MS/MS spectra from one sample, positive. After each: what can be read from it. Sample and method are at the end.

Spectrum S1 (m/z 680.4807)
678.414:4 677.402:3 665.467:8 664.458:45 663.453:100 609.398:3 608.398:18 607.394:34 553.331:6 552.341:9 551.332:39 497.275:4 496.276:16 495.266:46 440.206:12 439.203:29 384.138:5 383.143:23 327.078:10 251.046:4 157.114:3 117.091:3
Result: Tentative composition C42H67NO4P+. Retention 12.3 min.

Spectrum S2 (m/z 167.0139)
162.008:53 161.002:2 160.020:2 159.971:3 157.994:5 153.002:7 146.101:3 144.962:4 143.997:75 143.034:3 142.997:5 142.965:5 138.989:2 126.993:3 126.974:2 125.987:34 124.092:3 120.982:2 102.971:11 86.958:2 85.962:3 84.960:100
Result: Likely inorganic or metal-containing ion. Estimated probability 0.80. Retention 13.5 min.

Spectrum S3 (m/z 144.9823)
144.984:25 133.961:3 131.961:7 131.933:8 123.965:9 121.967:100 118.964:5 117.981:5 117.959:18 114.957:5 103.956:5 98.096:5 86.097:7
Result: Likely inorganic or metal-containing ion. Estimated probability 0.80. Retention 13.0 min.

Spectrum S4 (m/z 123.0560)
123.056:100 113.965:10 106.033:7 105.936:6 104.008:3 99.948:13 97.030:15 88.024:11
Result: Tentative composition C6H7N2O+. This scan alone may not settle the call. Retention 13.5 min.

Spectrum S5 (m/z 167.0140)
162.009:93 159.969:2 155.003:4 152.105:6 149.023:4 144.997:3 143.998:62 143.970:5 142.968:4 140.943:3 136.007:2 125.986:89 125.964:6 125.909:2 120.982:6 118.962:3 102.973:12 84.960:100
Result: Likely inorganic or metal-containing ion. Estimated probability 0.80. Retention 13.5 min.

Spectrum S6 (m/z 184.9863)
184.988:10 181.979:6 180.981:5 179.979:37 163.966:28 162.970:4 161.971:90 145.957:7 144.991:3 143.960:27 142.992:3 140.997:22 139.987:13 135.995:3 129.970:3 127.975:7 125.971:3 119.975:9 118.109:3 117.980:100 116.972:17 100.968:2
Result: Likely inorganic or metal-containing ion. Estimated probability 0.80. Retention 13.3 min.

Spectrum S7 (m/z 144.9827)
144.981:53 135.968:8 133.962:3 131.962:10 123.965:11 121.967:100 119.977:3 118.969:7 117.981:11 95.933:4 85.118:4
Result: Likely inorganic or metal-containing ion. Estimated probability 0.80. Retention 13.0 min.

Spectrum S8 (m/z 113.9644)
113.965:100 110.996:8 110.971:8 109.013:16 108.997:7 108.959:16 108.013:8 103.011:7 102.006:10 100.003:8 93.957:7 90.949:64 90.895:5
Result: Probably not a sample metabolite as such: iron adduct ion, FeC2H4NO+. This scan alone may not settle the call. Estimated probability 0.94. Retention 13.5 min.

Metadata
Source: Mus musculus
Instrument: maXis
Material: placenta
Treatment: poly I:C, no Streptococcus
Study: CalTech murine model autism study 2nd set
Keywords: mouse, autism, fecal, brain, placenta, intestine
